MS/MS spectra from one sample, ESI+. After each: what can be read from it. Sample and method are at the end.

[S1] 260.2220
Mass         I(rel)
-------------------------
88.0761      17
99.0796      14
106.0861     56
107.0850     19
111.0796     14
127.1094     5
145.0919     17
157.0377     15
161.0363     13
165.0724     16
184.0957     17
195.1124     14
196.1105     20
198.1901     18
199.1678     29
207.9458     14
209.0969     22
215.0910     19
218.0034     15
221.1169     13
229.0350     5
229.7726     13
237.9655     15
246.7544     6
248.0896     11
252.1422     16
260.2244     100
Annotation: Small ions: 106.0861 C4H12NO2+, 88.0761 C4H10NO+. RT 278 s.

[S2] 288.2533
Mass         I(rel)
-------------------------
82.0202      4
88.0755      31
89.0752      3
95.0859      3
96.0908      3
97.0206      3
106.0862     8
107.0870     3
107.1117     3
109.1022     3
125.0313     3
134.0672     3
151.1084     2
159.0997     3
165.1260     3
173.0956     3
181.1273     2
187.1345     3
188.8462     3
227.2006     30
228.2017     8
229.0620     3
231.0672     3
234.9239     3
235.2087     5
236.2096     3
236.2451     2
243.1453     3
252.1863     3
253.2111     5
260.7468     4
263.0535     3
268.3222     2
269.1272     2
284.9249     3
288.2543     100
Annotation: [M+H]+ of C16H33NO3; a weak lead is Lauryl diethanolamide, CCCCCCCCCCCC(=O)N(CCO)CCO or something close to it. Likely class: Fatty Acyls. RT 303 s.
Chance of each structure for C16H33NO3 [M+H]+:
- 56% Lauryl diethanolamide, CCCCCCCCCCCC(=O)N(CCO)CCO
- 44% none of these
Assigned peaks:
- 288.2543 = precursor
- 227.2006 = C14H27O2+ (loss of C2H7NO)
- 109.1022 = C8H13+
- 106.0862 = C4H12NO2+
- 95.0859 = C7H11+
- 88.0755 = C4H10NO+

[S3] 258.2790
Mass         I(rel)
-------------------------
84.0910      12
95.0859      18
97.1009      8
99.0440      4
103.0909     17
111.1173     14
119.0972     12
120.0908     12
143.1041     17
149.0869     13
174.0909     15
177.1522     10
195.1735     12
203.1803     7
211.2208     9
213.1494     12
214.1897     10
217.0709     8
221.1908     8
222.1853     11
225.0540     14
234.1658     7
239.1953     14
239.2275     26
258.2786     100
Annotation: No confident match or formula. RT 303 s.

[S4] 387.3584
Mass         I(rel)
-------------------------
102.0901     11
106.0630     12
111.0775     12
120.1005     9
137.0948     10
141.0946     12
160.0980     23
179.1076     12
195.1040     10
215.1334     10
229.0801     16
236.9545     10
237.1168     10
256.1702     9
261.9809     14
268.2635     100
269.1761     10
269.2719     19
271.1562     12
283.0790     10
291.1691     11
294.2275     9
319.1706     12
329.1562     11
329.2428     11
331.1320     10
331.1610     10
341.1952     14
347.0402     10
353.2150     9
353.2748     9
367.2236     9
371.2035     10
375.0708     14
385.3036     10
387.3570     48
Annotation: Best ion formula, uncertain: C22H47N2O3+. A better scan would help confirm this. RT 315 s.

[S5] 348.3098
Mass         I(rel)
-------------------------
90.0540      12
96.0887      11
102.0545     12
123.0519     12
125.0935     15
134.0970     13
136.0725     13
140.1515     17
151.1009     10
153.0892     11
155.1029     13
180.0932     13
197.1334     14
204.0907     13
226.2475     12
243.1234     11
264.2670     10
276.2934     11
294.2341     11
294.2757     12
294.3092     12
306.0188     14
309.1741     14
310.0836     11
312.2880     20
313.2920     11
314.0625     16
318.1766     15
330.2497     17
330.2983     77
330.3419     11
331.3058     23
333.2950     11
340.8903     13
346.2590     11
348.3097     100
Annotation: Best ion formula, uncertain: C19H42NO4+. This ion alone may not settle the call. RT 317 s.

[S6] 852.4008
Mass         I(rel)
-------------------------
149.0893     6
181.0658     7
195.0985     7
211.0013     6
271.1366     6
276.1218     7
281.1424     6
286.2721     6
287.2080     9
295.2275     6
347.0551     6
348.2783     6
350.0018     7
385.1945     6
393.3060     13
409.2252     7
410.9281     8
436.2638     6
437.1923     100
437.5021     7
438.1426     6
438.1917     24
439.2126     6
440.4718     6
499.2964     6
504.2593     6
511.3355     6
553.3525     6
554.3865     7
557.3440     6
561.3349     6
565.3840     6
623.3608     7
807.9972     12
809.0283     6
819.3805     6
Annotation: Best ion formula, uncertain: C48H60NaO12+. What was isolated is the M+1 isotope of that ion. RT 324 s.

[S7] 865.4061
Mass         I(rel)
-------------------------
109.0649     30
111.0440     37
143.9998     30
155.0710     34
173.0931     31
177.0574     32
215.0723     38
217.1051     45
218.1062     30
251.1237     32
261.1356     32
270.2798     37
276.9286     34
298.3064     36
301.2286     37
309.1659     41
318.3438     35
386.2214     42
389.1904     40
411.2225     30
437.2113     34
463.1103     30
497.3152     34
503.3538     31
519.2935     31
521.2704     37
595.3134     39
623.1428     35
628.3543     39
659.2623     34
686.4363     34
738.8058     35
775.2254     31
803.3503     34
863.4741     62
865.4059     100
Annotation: Best ion formula, uncertain: C40H65O20+. This ion alone may not settle the call. RT 330 s.

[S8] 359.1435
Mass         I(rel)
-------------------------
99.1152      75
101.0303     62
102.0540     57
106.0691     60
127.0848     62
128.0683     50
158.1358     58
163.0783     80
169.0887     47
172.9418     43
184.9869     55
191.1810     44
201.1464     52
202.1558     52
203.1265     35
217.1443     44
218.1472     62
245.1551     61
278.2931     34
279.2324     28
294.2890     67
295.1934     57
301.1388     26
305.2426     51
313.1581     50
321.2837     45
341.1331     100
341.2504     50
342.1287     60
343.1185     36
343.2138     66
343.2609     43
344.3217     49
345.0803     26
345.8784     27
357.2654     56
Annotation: Mass differences fit H2O to 341.1331. Small ions: 102.0540 C4H8NO2+. RT 333 s.

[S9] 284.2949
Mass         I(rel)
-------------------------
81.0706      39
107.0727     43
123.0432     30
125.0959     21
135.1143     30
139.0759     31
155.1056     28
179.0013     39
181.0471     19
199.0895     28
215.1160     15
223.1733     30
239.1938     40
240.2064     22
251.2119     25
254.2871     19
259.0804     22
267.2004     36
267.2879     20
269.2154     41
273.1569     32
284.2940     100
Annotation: Best ion formula, uncertain: C18H38NO+. Much of the strong signal is not assigned to this ion. RT 351 s.

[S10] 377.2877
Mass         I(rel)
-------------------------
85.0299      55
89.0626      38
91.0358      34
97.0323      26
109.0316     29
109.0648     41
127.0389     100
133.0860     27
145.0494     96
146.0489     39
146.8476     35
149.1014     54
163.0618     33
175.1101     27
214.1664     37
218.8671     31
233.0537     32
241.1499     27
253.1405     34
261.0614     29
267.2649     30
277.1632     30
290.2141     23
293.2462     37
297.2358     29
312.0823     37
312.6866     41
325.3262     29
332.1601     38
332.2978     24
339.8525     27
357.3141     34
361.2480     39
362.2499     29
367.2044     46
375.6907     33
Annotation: Best ion formula, uncertain: C20H41O6+. Much of the strong signal is not assigned to this ion. RT 366 s.

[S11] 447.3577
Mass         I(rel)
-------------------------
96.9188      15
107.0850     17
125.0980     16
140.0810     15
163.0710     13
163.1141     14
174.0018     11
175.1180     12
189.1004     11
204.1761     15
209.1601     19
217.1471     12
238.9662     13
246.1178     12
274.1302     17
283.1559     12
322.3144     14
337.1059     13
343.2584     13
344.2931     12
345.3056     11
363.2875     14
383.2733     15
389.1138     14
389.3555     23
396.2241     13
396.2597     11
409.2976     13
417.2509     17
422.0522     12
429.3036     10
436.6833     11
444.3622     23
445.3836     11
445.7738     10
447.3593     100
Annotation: Best ion formula, uncertain: C27H47N2O3+. Much of the strong signal is not assigned to this ion. RT 372 s.

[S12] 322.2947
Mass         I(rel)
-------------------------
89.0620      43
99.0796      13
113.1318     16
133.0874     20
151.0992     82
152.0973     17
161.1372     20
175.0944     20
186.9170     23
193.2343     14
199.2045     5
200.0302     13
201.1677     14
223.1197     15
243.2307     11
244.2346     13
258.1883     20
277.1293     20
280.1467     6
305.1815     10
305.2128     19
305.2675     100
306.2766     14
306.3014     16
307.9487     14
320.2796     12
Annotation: Best ion formula, uncertain: C17H40NO4+. RT 392 s.

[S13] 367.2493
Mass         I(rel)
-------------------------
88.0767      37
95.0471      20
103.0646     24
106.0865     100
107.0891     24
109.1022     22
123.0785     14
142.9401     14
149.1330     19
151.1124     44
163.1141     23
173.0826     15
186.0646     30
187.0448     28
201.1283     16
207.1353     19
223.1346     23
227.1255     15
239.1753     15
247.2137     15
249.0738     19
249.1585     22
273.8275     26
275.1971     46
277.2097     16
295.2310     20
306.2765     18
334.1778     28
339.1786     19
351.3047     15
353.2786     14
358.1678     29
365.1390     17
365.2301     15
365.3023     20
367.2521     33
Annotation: Small ions: 151.1124 C10H15O+, 149.1330 C11H17+, 109.1022 C8H13+, 106.0865 C4H12NO2+, 88.0767 C4H10NO+. RT 395 s.

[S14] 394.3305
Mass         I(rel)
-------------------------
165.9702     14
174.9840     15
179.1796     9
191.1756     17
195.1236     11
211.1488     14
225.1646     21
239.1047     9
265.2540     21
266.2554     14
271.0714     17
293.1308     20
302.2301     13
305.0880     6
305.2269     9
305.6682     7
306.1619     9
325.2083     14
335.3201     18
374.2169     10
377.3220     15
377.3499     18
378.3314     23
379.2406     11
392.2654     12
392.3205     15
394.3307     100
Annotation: Best ion formula, uncertain: C22H45NNaO3+. This ion alone may not settle the call. RT 454 s.

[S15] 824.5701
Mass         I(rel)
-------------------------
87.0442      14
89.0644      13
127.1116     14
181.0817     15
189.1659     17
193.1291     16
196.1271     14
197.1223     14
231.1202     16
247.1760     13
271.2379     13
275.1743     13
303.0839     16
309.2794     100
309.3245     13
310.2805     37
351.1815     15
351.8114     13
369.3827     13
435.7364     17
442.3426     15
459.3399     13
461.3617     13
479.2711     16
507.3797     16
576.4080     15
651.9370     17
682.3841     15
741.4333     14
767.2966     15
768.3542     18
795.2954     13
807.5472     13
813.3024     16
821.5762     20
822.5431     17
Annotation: Mass differences fit NH3 to 807.5472. Small ions: 87.0442 C4H7O2+. RT 470 s.

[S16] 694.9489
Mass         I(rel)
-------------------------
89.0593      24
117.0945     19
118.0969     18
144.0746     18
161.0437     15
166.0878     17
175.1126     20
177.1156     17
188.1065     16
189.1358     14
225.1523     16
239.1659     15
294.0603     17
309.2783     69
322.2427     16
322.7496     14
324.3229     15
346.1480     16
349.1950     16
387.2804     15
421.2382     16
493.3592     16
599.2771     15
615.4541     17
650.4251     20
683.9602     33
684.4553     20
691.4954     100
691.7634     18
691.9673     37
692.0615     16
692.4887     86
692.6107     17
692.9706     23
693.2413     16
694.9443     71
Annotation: Small ions: 118.0969 C4H12N3O+, 89.0593 C4H9O2+. Commonly read as 89.0593 (polyethylene glycol unit), though other structures fit. RT 471 s.

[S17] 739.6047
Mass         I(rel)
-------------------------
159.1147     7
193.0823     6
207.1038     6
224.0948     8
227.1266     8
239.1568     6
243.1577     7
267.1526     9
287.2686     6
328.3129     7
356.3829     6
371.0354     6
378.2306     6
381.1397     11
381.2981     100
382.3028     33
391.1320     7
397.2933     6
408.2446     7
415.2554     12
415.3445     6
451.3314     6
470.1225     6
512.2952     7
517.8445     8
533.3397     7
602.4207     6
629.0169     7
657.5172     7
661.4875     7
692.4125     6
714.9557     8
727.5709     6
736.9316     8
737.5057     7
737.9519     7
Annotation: Likely the lipid MG 18:0 (C21H42O4, [2M+Na]+). This ion alone may not settle the call. RT 488 s.
Assigned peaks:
- 415.3445 = C24H47O5+

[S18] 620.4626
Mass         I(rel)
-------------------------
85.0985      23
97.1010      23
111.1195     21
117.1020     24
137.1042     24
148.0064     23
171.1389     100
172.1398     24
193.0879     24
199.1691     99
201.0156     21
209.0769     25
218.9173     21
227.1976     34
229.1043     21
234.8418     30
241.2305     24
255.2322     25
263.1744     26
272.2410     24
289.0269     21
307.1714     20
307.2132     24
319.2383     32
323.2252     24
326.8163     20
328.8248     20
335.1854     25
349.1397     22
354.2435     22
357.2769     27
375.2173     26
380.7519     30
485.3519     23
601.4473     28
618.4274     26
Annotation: Small ions: 171.1389 C10H19O2+, 117.1020 C5H13N2O+, 97.1010 C7H13+. RT 568 s.

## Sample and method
Organism listed for the study: Homo sapiens
Mass spectrometer: maXis
Preparation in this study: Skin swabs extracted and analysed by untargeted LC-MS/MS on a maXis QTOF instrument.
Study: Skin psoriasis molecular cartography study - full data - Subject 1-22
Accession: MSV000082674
